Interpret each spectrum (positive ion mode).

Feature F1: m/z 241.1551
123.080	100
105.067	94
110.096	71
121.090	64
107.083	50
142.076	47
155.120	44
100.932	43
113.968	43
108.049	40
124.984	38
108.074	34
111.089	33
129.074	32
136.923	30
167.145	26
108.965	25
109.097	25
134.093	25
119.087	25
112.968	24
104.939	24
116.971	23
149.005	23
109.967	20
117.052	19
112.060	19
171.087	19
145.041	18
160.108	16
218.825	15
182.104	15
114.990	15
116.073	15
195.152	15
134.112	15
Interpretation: Tentative composition C12H21N2O3+. This scan alone may not settle the call. Much of the strong signal is not assigned to this ion. Retention time: 1430 s.

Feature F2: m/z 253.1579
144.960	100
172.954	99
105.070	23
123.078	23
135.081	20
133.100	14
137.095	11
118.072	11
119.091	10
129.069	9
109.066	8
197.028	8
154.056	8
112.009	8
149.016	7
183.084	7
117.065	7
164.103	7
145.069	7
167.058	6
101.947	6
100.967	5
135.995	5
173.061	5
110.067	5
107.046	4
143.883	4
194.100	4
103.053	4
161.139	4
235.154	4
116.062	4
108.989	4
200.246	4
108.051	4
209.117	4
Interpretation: Small ions: 135.081 C9H11O+, 105.070 C8H9+. Retention time: 1401 s.

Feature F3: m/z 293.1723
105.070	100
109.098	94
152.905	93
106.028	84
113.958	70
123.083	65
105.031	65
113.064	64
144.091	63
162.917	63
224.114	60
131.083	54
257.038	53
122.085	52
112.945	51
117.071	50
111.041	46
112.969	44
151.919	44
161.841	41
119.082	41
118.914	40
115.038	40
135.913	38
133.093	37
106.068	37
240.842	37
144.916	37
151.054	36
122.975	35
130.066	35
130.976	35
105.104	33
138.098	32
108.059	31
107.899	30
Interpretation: Small ions: 130.066 C9H8N+, 119.082 C4H11N2O2+. Retention time: 1397 s.

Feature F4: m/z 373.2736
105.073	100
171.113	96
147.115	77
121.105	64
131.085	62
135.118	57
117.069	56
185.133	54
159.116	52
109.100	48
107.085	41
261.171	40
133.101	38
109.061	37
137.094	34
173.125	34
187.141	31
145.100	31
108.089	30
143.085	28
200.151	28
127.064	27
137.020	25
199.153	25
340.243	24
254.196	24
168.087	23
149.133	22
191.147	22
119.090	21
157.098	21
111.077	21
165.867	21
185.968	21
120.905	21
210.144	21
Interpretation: Tentative composition C24H37O3+. Much of the strong signal is not assigned to this ion. Retention time: 1418 s.

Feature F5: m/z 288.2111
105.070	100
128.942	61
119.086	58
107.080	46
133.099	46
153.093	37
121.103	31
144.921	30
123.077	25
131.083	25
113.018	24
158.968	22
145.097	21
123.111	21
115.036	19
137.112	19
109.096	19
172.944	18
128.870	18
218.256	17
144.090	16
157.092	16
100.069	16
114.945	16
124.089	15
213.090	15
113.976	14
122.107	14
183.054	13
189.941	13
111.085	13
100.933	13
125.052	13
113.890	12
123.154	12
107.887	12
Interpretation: Unknown. Retention time: 1400 s.

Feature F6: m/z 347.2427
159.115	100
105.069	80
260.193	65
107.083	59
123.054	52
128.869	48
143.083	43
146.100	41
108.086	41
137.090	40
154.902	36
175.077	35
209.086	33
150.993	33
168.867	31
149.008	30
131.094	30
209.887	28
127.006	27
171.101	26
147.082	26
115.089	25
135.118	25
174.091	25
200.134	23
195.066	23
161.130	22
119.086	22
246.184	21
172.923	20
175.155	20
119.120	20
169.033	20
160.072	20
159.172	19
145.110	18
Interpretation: Small ions: 171.101 C9H15O3+, 119.086 C9H11+. Retention time: 1433 s.

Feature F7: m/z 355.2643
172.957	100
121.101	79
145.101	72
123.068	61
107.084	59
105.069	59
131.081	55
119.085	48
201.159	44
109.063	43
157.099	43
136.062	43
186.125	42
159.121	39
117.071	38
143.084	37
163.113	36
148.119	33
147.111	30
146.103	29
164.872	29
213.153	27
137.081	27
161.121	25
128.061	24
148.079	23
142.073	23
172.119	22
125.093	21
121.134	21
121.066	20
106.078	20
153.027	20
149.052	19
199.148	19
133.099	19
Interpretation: Small ions: 137.081 C5H13O4+, 136.062 C5H6N5+, 121.101 C9H13+. Retention time: 1421 s.

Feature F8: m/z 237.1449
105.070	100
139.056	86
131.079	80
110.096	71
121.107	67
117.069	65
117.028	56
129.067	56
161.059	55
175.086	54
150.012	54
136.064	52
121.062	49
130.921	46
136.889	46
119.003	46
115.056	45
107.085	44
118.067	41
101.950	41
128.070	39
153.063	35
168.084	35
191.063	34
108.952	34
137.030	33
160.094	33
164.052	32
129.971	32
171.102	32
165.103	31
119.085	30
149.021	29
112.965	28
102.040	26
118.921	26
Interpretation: Small ions: 171.102 C9H15O3+. Retention time: 1396 s.

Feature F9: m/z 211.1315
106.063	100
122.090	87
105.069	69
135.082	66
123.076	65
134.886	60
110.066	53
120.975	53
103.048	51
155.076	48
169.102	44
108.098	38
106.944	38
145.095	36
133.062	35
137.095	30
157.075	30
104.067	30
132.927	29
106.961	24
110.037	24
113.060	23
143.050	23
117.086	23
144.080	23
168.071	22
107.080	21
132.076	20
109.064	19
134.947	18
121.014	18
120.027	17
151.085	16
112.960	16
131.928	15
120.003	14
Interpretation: Small ions: 113.060 C6H9O2+. Retention time: 1409 s.

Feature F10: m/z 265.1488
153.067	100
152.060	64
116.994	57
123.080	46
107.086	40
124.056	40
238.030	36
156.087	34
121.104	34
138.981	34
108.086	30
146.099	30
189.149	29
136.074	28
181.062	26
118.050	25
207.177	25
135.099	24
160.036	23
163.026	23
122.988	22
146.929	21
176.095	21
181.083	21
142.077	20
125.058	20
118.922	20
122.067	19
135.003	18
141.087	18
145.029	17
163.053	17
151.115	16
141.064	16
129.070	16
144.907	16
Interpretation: No annotation. Retention time: 1405 s.

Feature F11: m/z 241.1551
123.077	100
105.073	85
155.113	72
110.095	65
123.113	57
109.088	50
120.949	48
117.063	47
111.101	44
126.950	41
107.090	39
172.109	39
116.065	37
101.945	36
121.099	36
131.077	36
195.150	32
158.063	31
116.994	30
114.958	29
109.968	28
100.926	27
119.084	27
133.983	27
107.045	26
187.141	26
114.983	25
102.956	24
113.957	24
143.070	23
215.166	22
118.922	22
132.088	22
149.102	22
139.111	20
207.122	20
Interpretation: Tentative composition C12H21N2O3+. This scan alone may not settle the call. Much of the strong signal is not assigned to this ion. Retention time: 1394 s.

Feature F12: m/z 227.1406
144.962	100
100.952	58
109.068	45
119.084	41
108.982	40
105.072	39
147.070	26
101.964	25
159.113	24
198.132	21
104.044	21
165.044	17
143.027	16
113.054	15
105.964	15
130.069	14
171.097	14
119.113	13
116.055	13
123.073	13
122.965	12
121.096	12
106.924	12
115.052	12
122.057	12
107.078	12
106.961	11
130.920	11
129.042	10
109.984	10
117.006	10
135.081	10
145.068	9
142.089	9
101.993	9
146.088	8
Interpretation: Small ions: 159.113 C7H15N2O2+. Retention time: 1414 s.

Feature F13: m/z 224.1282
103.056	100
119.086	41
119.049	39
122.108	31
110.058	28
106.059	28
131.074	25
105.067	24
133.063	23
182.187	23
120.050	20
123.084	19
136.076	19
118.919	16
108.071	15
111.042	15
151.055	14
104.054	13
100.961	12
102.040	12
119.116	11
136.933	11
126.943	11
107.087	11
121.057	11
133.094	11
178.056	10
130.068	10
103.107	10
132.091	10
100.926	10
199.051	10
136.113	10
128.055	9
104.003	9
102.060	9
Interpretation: Ion formula C12H18NO3+; adduct and structure open. Much of the strong signal is not assigned to this ion. Retention time: 1398 s.

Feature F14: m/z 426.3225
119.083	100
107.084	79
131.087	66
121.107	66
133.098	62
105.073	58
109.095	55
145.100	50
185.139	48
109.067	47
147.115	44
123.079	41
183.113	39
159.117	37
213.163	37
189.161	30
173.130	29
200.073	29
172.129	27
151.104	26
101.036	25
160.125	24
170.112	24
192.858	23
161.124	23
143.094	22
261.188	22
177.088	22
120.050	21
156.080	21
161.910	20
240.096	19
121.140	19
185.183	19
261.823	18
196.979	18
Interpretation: Tentative composition C24H44NO5+. This scan alone may not settle the call. Much of the strong signal is not assigned to this ion. Retention time: 1423 s.

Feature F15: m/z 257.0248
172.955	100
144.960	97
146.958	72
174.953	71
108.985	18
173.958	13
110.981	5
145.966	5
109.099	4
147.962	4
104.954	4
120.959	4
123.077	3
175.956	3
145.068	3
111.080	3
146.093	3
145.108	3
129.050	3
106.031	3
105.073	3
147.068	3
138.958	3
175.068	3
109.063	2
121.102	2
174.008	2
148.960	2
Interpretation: Reads as inorganic or metal-containing ion. Confidence 0.80. Retention time: 1399 s.

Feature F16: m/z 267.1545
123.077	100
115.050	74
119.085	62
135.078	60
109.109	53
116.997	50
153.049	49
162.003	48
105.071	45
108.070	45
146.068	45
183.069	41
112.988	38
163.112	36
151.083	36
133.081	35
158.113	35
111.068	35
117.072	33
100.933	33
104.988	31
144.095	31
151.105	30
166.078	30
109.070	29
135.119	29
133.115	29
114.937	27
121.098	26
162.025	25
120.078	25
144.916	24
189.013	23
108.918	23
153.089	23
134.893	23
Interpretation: Small ions: 163.112 C11H15O+. Retention time: 1413 s.

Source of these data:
Listed for the study as a whole: rat, mouse
MS platform: 6530 QTOF/MS
Preparation in this study: Plasma samples from orally dosed animals analysed by LC-MS/MS on an Agilent 6530 QTOF.
Run details: material: plasma; time: 2 h
Study: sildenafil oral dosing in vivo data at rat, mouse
